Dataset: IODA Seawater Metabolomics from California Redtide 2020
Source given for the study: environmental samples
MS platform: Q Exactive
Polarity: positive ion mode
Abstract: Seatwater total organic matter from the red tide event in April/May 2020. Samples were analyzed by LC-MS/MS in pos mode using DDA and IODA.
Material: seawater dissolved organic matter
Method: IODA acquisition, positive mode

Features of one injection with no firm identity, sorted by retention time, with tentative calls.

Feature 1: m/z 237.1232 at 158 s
m/z 83.0496[71][C5H7O+] 87.0446[288][C4H7O2+] 91.0547[55][C7H7+] 93.0705[57][C7H9+] 101.0603[56][C5H9O2+] 120.0810[999][C8H10N+] 121.0653[42][C8H9O+] 135.0806[43] 149.0712[84][C8H9N2O+ (loss of C4H8O2)] 166.0863[939][C9H12NO2+ (loss of C3H5NO)] 177.0665[53][C9H9N2O2+ (loss of C3H8O)] 191.1199[67] 219.0761[43] 237.1241[206][precursor]
-> Tentatively Ala-phe, CC(N)C(=O)NC(Cc1ccccc1)C(=O)O or a related isomer (C12H16N2O3, [M+H]+). Class: Carboxylic acids and derivatives. (p = 0.52).
Structure candidates for C12H16N2O3 [M+H]+, most likely first: Ala-phe, CC(N)C(=O)NC(Cc1ccccc1)C(=O)O: 0.13; other: 0.87

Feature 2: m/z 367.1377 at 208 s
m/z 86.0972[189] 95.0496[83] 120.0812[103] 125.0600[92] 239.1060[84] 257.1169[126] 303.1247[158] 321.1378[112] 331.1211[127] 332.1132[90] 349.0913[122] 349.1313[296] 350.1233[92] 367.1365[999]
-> Low-mass fragments fit 125.0600 C7H9O2+, 120.0812 C8H10N+, 95.0496 C6H7O+, 86.0972 C5H12N+. Often a marker: 120.0812 (phenylalanine immonium), 86.0972 (leucine or isoleucine immonium); isomers are possible.

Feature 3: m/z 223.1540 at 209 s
m/z 89.0603[999][C4H9O2+] 107.0859[334][C8H11+] 117.0913[740][C6H13O2+] 121.1017[336] 131.0858[315] 135.0806[419] 149.0959[369] 163.0752[274] 163.0873[357] 163.1120[469] 177.0907[431] 177.1275[318] 205.0857[376] 205.1215[392]
-> Ion formula probably C10H23O5+. (p = 0.78)

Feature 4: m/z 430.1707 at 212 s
m/z 86.0970[999][C5H12N+] 87.0446[277][C4H7O2+] 89.0602[391][C4H9O2+] 103.0394[282][C4H7O3+] 133.0863[354] 143.1180[238] 242.1501[159] 303.1233[159][C17H19O5+] 331.1179[281][C18H19O6+ (loss of CH9NO4)] 349.1288[391][C18H21O7+ (loss of CH7NO3)] 359.1125[173][C19H19O7+ (loss of H9NO3)] 367.1397[206][C18H23O8+ (loss of CH5NO2)] 377.1228[385][C19H21O8+ (loss of 2 H2O + NH3)] 395.1357[404][C19H23O9+ (loss of H2O + NH3)]
-> Ion formula probably C19H28NO10+. (p = 0.85)

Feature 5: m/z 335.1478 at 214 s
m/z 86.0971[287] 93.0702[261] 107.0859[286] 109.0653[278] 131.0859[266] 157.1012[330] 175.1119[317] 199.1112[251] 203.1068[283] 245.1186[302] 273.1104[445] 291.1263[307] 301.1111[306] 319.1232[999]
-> Losses from the precursor: C5H8O4 to 203.1068. Low-mass fragments fit 157.1012 C12H13+, 109.0653 C7H9O+, 107.0859 C8H11+, 93.0702 C7H9+, 86.0971 C5H12N+. Often a marker: 86.0971 (leucine or isoleucine immonium); isomers are possible.

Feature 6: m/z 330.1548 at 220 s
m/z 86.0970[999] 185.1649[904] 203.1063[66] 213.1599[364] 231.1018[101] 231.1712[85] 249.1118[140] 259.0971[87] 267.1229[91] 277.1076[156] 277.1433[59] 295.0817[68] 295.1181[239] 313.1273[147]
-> Losses from the precursor: H2O + NH3 to 295.1181. Low-mass fragments fit 86.0970 C5H12N+. Often a marker: 86.0970 (leucine or isoleucine immonium); isomers are possible.

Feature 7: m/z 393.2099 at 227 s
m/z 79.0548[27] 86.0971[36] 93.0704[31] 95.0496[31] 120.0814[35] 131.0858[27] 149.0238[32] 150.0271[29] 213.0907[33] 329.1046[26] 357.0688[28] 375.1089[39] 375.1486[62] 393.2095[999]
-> Low-mass fragments fit 120.0814 C8H10N+, 95.0496 C6H7O+, 93.0704 C7H9+, 86.0971 C5H12N+, 79.0548 C6H7+. Often a marker: 120.0814 (phenylalanine immonium), 86.0971 (leucine or isoleucine immonium); isomers are possible.

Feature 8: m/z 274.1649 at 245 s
m/z 89.0602[979][C4H9O2+] 107.0262[972] 133.0862[682] 151.0519[639] 175.1118[212][C12H15O+ (loss of CH9NO4)] 193.0856[195][C11H13O3+ (loss of C2H11NO2)] 193.1221[235][C12H17O2+ (loss of CH7NO3)] 195.0778[256] 203.1066[219][C13H15O2+ (loss of H9NO3)] 221.0833[185] 221.1174[420][C13H17O3+ (loss of 2 H2O + NH3)] 239.0914[255] 239.1278[495][C13H19O4+ (loss of H2O + NH3)] 257.1161[999]
-> Ion formula probably C13H24NO5+. This spectrum alone may not be enough to confirm it. (p = 0.55)

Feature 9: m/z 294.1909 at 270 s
m/z 79.0548[148][C6H7+] 85.0290[195][C4H5O2+] 93.0703[165][C7H9+] 105.0703[141][C8H9+] 107.0859[977][C8H11+] 121.1014[374] 139.1117[275][C9H15O+] 149.0961[999][C10H13O+] 159.0653[363][C7H11O4+] 167.1066[879][C10H15O2+] 185.1170[186][C10H17O3+] 223.1323[180] 241.1432[597][C13H21O4+ (loss of 2 H2O + NH3)] 277.1545[256]
-> Ion formula probably C13H28NO6+. (p = 0.77)

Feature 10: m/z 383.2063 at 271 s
m/z 95.0497[230][C6H7O+] 109.1013[184][C8H13+] 125.0599[272][C7H9O2+] 149.0602[170][C9H9O2+] 163.0752[179][C10H11O2+] 163.1118[444][C11H15O+] 181.1221[999][C11H17O2+] 191.0699[309][C11H11O3+] 245.1171[216] 273.1124[233] 301.1800[280][C19H25O3+ (loss of CH6O4)] 329.1752[541][C20H25O4+ (loss of 3 H2O)] 347.1852[513][C20H27O5+ (loss of 2 H2O)] 383.2056[639][precursor]
-> C20H31O7+; most likely C20H30O7 as [M+H]+. No structure assigned. (p = 0.77)

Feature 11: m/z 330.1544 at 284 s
m/z 107.0858[138][C8H11+] 125.0961[129][C8H13O+] 167.0703[693][C9H11O3+] 193.0860[191][C11H13O3+] 231.1008[123] 233.1173[173][C14H17O3+ (loss of CH7NO4)] 249.1118[204][C14H17O4+ (loss of CH7NO3)] 251.1280[202][C14H19O4+ (loss of CH5NO3)] 267.1230[201][C14H19O5+ (loss of CH5NO2)] 277.1073[200][C15H17O5+ (loss of 2 H2O + NH3)] 289.1408[999] 295.1176[314][C15H19O6+ (loss of H2O + NH3)] 295.1536[163] 313.1277[204][C15H21O7+ (loss of NH3)]
-> C15H24NO7+; most likely C15H20O7 as [M+NH4]+. No structure assigned. (p = 0.96)

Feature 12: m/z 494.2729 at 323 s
m/z 86.0969[119] 87.0446[81][C4H7O2+] 89.0603[999][C4H9O2+] 93.0707[77][C7H9+] 95.0497[85][C6H7O+] 107.0262[974][C4H8ClO+] 133.0861[775] 151.0521[717][C6H12ClO2+] 161.0967[75][C11H13O+] 177.1125[189][C8H17O4+] 195.0787[423][C8H16ClO3+] 195.1224[88][C8H19O5+] 441.1494[93] 477.2471[141][C20H42ClO10+ (loss of NH3)]
-> Tentatively OCCOCCOCCOCCOCCOCCOCCOCCOCCOCCCl (C20H41ClO10, [M+NH4]+). Class: Organooxygen compounds. (p = 0.64).
Structure candidates for C20H41ClO10 [M+NH4]+, most likely first: OCCOCCOCCOCCOCCOCCOCCOCCOCCOCCCl: 0.64; other: 0.36

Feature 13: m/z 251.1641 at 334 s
m/z 89.0602[825] 95.0496[669][C6H7O+] 121.1014[431] 135.0806[438] 145.1013[533] 149.0960[447][C10H13O+] 163.1117[453][C11H15O+ (loss of C4H8O2)] 187.1120[412][C13H15O+ (loss of C2H8O2)] 191.1430[407][C13H19O+ (loss of C2H4O2)] 205.1222[518][C13H17O2+ (loss of C2H6O)] 215.1432[465][C15H19O+ (loss of 2 H2O)] 233.1170[659] 233.1528[672] 251.1644[999][precursor]
-> C15H23O3+; most likely C15H22O3 as [M+H]+. No structure assigned. (p = 0.73)

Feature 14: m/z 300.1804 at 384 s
m/z 89.0602[120][C4H9O2+] 107.0858[105][C8H11+] 113.0600[98][C6H9O2+] 113.0962[102][C7H13O+] 155.1066[379][C9H15O2+] 181.0860[212][C10H13O3+] 181.1219[105][C11H17O2+] 205.1224[104][C13H17O2+ (loss of C2H9NO3)] 207.1017[89][C12H15O3+ (loss of C3H11NO2)] 223.1327[413][C13H19O3+ (loss of C2H7NO2)] 225.1120[226][C12H17O4+ (loss of C3H9NO)] 247.1333[144][C15H19O3+ (loss of 2 H2O + NH3)] 265.1432[463][C15H21O4+ (loss of H2O + NH3)] 283.1534[999]
-> C15H26NO5+; most likely C15H22O5 as [M+NH4]+. No structure assigned. (p = 0.98)

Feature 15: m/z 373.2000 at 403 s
m/z 81.0705[98][C6H9+] 93.0705[100][C7H9+] 95.0498[130][C6H7O+] 107.0860[102][C8H11+] 109.0653[148][C7H9O+] 119.0859[85][C9H11+] 121.1015[86] 131.0860[87] 145.1015[84] 149.0963[82][C10H13O+] 217.1046[103] 311.1989[200] 355.1900[96][C22H27O4+ (loss of H2O)] 373.2001[999][precursor]
-> Ion formula probably C22H29O5+. (p = 0.67)

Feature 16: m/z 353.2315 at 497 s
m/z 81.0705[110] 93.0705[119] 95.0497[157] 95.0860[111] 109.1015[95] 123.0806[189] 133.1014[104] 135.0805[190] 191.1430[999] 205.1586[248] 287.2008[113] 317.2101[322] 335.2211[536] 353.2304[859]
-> Losses from the precursor: H2O to 335.2211. Low-mass fragments fit 109.1015 C8H13+, 95.0860 C7H11+, 95.0497 C6H7O+, 93.0705 C7H9+, 81.0705 C6H9+.

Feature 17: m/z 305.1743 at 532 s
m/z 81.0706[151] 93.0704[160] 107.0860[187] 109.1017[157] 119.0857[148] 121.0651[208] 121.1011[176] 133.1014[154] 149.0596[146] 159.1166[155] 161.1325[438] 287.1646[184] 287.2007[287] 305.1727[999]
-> Losses from the precursor: H2O to 287.1646, C6H10O4 to 159.1166. Low-mass fragments fit 161.1325 C12H17+, 159.1166 C12H15+, 121.0651 C8H9O+, 119.0857 C9H11+, 109.1017 C8H13+, 107.0860 C8H11+, 93.0704 C7H9+, 81.0706 C6H9+.

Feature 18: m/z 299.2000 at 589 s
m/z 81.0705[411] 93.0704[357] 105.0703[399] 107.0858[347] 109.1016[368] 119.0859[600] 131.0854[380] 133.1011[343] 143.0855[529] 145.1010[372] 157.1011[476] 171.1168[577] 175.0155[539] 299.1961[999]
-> Low-mass fragments fit 171.1168 C13H15+, 157.1011 C12H13+, 143.0855 C11H11+, 119.0859 C9H11+, 109.1016 C8H13+, 107.0858 C8H11+, 105.0703 C8H9+, 93.0704 C7H9+, 81.0705 C6H9+.

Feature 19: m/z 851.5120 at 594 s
m/z 83.9446[31] 105.0709[56][C8H9+] 305.1725[127][C16H26NaO4+] 569.3292[106][C28H50NaO10+] 851.5132[999][precursor]
-> Ion formula probably C44H76NaO14+. (p = 0.71)

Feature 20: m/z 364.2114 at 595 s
m/z 157.1012[792][C12H13+] 163.1118[837][C11H15O+] 173.1325[466][C13H17+] 203.1067[687][C13H15O2+] 209.0810[615][C11H13O4+] 264.2687[682] 265.1591[335][C19H21O+ (loss of CH9NO4)] 283.1696[740][C19H23O2+ (loss of CH7NO3)] 293.1539[454][C20H21O2+ (loss of H9NO3)] 301.1802[391][C19H25O3+ (loss of CH5NO2)] 311.1645[666][C20H23O3+ (loss of 2 H2O + NH3)] 329.1749[427][C20H25O4+ (loss of H2O + NH3)] 346.2408[999] 364.2158[348][precursor]
-> The ion is C20H30NO5+. (p = 0.99)

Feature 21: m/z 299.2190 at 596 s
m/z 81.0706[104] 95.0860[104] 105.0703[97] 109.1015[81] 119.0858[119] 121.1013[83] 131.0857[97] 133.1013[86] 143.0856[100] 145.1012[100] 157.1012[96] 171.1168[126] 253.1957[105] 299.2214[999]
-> The ion is C15H32NaO4+. Another ion of the same compound would help confirm this.

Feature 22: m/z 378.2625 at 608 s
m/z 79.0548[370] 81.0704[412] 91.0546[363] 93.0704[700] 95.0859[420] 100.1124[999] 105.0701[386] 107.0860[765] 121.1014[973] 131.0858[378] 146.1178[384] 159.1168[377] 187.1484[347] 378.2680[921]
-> Formula candidates: C22H36NO4+ (score 0.67, explains 96%). Under C22H36NO4+: assigned ions: 187.1484 C14H19+, 159.1168 C12H15+, 107.0860 C8H11+, 105.0701 C8H9+, 95.0859 C7H11+, 93.0704 C7H9+, 91.0546 C7H7+, 81.0704 C6H9+, 79.0548 C6H7+.

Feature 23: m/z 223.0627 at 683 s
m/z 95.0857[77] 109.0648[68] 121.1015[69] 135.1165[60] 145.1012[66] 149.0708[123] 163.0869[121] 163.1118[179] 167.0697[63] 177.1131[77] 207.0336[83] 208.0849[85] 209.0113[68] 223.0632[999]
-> Low-mass fragments fit 149.0708 C8H9N2O+, 109.0648 C7H9O+, 95.0857 C7H11+.
